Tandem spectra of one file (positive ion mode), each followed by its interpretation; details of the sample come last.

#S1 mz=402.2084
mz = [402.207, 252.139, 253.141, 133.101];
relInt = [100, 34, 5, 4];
ion = ["precursor", "", "", "C10H13+"]
Which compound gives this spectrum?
Likely formula C21H33NO3S ([M+Na]+, ion C21H33NNaO3S+). This ion alone may not settle the call. Elutes at 5.6 min.

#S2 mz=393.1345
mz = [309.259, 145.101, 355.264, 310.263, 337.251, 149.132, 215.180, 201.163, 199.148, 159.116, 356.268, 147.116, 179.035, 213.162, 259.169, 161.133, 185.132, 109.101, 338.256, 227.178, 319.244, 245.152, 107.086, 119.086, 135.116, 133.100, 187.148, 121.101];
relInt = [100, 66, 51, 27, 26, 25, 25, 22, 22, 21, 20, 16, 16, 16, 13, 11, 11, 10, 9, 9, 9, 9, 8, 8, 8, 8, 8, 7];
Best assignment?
The ion is C23H21O6+. A better scan would help confirm this. Some main peaks are unassigned, so the spectrum may be mixed. Elutes at 5.7 min.

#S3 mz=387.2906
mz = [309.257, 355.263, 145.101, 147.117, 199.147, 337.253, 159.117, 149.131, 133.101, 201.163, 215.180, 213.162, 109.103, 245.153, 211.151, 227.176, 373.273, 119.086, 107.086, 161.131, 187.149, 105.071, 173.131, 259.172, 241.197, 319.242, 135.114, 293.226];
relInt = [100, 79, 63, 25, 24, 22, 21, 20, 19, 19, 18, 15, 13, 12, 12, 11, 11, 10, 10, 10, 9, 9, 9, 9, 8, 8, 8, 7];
ion = ["C23H33+ loss of C2H6O3", "C24H35O2+ loss of CH4O", "C11H13+", "C11H15+", "C15H19+", "C24H33O+ loss of CH6O2", "C12H15+", "C11H17+", "C10H13+", "C15H21+", "C16H23+", "C16H21+", "", "C16H21O2+", "", "", "C24H37O3+ loss of CH2", "C9H11+", "C8H11+", "C12H17+", "C14H19+", "C8H9+", "C13H17+", "", "C18H25+", "C24H31+ loss of CH8O3", "", "C22H29+ loss of C3H10O3"]
What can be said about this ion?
Tentatively methyl (3alpha)-3-hydroxy-12-oxocholan-24-oate, COC(=O)CCC(C)C1CCC2C3CCC4CC(O)CCC4(C)C3CC(=O)C12C or a related isomer (C25H40O4, [M+H-H2O]+). Class: Steroids and steroid derivatives. Elutes at 5.7 min.
Candidates, with the chance of each: methyl (3alpha)-3-hydroxy-12-oxocholan-24-oate, COC(=O)CCC(C)C1CCC2C3CCC4CC(O)CCC4(C)C3CC(=O)C12C as [M+H-H2O]+: 0.31; COC1CCC2(C)C(CCC3C2CC(=O)C2(C)C(C(C)CCC(=O)O)CCC32)C1 as [M+H-H2O]+: 0.09; COC(=O)CCCC1CCC2C3CCC4CCC(C)=CC4(C)C3CC(=O)C12C as [M+H]+: 0.04; COC(=O)CCC(C)C1CCC2C3CCC4CC=CCC4(C)C3CC(=O)C12C as [M+H]+ (in silico): 0.03; something else: 0.53

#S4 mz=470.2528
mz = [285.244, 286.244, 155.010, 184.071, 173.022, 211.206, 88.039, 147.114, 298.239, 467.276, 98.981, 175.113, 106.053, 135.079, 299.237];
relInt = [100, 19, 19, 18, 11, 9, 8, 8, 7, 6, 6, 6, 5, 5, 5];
ion = ["C17H33O3+", "", "C3H8O5P+", "C5H15NO4P+", "", "C14H27O+", "C3H6NO2+", "", "C17H32NO3+", "", "", "C12H15O+", "", "C9H11O+", ""]
What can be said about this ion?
Likely the lipid LPS 14:0 (C20H40NO9P, [M+H]+). Elutes at 5.8 min.

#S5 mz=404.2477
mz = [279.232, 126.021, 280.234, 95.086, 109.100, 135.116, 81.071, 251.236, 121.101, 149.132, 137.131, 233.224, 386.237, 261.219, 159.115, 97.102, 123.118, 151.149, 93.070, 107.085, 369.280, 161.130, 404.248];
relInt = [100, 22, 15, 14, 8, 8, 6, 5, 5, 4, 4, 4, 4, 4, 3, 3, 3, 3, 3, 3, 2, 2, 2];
ion = ["C18H31O2+", "C2H8NO3S+", "", "C7H11+", "C8H13+", "C10H15+", "C6H9+", "C17H31O+", "C9H13+", "C11H17+", "", "", "", "", "", "", "", "", "", "", "", "", "precursor"]
Annotation?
Tentative composition C20H38NO5S+. Elutes at 5.8 min.

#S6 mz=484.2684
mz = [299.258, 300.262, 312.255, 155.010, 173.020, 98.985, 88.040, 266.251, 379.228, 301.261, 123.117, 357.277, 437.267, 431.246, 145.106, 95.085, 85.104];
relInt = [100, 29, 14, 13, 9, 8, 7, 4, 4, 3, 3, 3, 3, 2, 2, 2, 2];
ion = ["C18H35O3+", "", "C18H34NO3+", "C3H8O5P+", "C3H10O6P+", "H4O4P+", "C3H6NO2+", "", "", "", "", "", "", "", "", "", ""]
Identity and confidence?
Likely the lipid LPS 15:0 (C21H42NO9P, [M+H]+). Elutes at 6.0 min.

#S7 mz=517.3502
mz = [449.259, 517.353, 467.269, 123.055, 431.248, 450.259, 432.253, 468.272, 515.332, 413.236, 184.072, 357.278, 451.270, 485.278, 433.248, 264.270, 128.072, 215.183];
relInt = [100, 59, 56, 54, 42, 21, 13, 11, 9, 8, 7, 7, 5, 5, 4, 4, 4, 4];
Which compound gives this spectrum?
Tentative composition C29H50NaO6+. Some main peaks are unassigned, so the spectrum may be mixed. Elutes at 6.0 min.

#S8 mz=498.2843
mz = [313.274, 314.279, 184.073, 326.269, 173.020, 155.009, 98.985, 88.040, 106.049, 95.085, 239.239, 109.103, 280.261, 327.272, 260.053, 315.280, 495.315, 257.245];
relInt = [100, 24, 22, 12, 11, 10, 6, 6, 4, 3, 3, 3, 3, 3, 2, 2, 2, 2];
ion = ["C19H37O3+", "", "C5H15NO4P+", "C19H36NO3+", "C3H10O6P+", "C3H8O5P+", "H4O4P+", "C3H6NO2+", "", "", "", "", "", "", "", "", "", ""]
Annotation?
Tentatively the lipid LPS 16:0 (C22H44NO9P, [M+H]+). Elutes at 6.4 min.

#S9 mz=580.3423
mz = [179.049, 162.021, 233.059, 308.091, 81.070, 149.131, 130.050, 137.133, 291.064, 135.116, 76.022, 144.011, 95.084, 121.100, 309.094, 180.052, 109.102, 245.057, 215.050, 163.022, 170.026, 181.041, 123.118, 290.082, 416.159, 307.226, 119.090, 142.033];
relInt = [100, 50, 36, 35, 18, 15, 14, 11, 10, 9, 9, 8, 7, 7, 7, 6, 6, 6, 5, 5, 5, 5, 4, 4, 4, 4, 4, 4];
ion = ["", "C5H8NO3S+", "", "", "C6H9+", "C11H17+", "C5H8NO3+", "C10H17+", "", "C10H15+", "C2H6NS+", "C5H6NO2S+", "", "C9H13+", "", "", "C8H13+", "", "", "C9H7OS+", "C7H8NO2S+", "C8H9N2OS+", "C9H15+", "", "", "C19H31O3+", "C6H15S+", ""]
Best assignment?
Tentatively CC(C)=CCCC(C)=CCCC(C)=CCCC(C)=CCSCC(NC(=O)CCC(N)C(=O)O)C(=O)NCC(=O)O or a related isomer (C30H49N3O6S, [M+H]+). Elutes at 6.4 min.
Candidates for C30H49N3O6S [M+H]+, with the chance of each: CC(C)=CCCC(C)=CCCC(C)=CCCC(C)=CCSCC(NC(=O)CCC(N)C(=O)O)C(=O)NCC(=O)O: 0.64; CC(C)=CCCC(C)=CCCC(C)=CCCC(C)=CCNC(CCC(=O)NC(CS)C(=O)NCC(=O)O)C(=O)O: 0.09; something else: 0.27

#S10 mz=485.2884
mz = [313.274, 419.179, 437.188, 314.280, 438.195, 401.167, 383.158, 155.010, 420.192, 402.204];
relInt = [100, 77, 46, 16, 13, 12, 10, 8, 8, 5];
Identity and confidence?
Likely the lipid LPG 16:0 (C22H45O9P, [M+H]+). Elutes at 6.7 min.

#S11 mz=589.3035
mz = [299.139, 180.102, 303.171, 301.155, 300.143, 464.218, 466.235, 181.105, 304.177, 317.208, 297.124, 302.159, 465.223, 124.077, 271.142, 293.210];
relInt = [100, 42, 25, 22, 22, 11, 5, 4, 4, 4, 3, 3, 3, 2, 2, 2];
ion = ["C17H19N2O3+", "C10H14NO2+", "", "C17H21N2O3+", "", "", "", "", "", "", "", "", "", "", "", ""]
Which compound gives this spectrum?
Tentatively C=CC1=C(C)C(Cc2[nH]c(Cc3[nH]c(C=C4NC(=O)C(C)=C4CC)c(C)c3CCC(=O)O)c(CCC(=O)O)c2C)NC1=O or a related isomer (C33H40N4O6, [M+H]+). Elutes at 6.7 min.

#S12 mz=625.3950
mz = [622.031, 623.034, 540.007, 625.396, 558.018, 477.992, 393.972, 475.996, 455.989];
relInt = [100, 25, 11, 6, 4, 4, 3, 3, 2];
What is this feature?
The ion is C32H58NaO10+. This ion alone may not settle the call. Some main peaks are unassigned, so the spectrum may be mixed. Elutes at 6.8 min.

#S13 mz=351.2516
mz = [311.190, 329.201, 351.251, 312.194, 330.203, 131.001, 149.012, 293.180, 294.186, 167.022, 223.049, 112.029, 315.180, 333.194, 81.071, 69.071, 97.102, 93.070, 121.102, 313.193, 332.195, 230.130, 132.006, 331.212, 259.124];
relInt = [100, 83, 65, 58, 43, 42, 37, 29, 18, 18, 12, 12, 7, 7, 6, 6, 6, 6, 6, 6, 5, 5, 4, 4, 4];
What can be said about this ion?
The ion is C19H36NaO4+. This ion alone may not settle the call. Some main peaks are unassigned, so the spectrum may be mixed. Elutes at 7.4 min.

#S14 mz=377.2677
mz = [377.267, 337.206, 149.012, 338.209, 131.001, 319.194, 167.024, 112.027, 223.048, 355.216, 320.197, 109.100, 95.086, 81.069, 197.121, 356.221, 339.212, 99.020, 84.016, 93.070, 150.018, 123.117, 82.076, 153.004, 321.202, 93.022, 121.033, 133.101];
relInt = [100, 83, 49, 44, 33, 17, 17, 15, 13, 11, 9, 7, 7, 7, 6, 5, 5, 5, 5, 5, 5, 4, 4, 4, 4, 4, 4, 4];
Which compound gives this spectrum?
The ion is C21H38NaO4+. This ion alone may not settle the call. Some main peaks are unassigned, so the spectrum may be mixed. Elutes at 7.6 min.

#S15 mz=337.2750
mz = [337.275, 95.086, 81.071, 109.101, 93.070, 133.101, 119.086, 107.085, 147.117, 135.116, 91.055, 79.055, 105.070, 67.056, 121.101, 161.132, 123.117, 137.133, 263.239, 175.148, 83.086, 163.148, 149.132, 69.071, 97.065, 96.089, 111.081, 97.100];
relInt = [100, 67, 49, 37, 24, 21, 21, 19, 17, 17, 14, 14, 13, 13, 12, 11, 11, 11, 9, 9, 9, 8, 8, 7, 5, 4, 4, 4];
ion = ["precursor", "C7H11+", "C6H9+", "C8H13+", "C7H9+", "C10H13+", "C9H11+", "C8H11+", "C11H15+", "C10H15+", "C7H7+", "C6H7+", "C8H9+", "", "C9H13+", "C12H17+", "C9H15+", "C10H17+", "C18H31O+ loss of C3H6O2", "C13H19+", "C6H11+", "C12H19+", "C11H17+", "C5H9+", "C6H9O+", "", "C7H11O+", "C7H13+"]
Best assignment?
Tentatively the lipid MG 18:2 (C21H38O4, [M+H-H2O]+). Elutes at 7.6 min.

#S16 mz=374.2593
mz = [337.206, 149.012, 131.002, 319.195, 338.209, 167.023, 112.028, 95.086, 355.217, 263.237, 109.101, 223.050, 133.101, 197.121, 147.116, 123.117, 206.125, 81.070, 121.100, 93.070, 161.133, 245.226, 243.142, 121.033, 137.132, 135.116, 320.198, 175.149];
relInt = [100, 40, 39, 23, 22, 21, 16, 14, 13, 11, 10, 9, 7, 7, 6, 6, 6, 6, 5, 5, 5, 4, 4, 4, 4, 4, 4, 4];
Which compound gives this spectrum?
By mass alone: 133.101 C10H13+, 123.117 C9H15+, 109.101 C8H13+, 95.086 C7H11+, 81.070 C6H9+. Formula: undetermined. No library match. Elutes at 7.6 min.

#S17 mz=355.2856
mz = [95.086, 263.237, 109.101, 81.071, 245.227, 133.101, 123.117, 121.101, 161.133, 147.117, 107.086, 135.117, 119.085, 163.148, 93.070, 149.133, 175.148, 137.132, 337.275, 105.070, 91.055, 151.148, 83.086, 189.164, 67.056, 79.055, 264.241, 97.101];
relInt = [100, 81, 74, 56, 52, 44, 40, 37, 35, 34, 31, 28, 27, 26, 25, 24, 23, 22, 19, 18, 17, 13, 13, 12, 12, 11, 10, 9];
ion = ["C7H11+", "C18H31O+ loss of C3H8O3", "C8H13+", "C6H9+", "C18H29+", "C10H13+", "C9H15+", "C9H13+", "C12H17+", "C11H15+", "C8H11+", "C10H15+", "C9H11+", "C12H19+", "C7H9+", "C11H17+", "C13H19+", "C10H17+", "C21H37O3+ loss of H2O", "C8H9+", "C7H7+", "C11H19+", "C6H11+", "C14H21+", "C5H7+", "C6H7+", "", "C7H13+"]
What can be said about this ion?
Likely formula C21H38O4 ([M+H]+, ion C21H39O4+). Elutes at 7.7 min.

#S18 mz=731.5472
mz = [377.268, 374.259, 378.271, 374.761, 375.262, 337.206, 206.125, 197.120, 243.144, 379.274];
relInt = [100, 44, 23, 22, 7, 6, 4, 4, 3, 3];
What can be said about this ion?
The ion is C42H76NaO8+. A better scan would help confirm this. Elutes at 7.7 min.

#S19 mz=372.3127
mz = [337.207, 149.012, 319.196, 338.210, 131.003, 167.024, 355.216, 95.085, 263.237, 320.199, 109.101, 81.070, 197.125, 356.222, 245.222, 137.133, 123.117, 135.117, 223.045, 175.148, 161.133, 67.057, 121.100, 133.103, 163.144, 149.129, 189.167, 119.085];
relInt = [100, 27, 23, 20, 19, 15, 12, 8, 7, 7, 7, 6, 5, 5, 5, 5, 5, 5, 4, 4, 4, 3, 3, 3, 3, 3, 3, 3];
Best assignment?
The ion is C21H42NO4+. Some main peaks are unassigned, so the spectrum may be mixed. Elutes at 7.7 min.

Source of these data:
Sample origin: Mus musculus
Instrument: impact
Preparation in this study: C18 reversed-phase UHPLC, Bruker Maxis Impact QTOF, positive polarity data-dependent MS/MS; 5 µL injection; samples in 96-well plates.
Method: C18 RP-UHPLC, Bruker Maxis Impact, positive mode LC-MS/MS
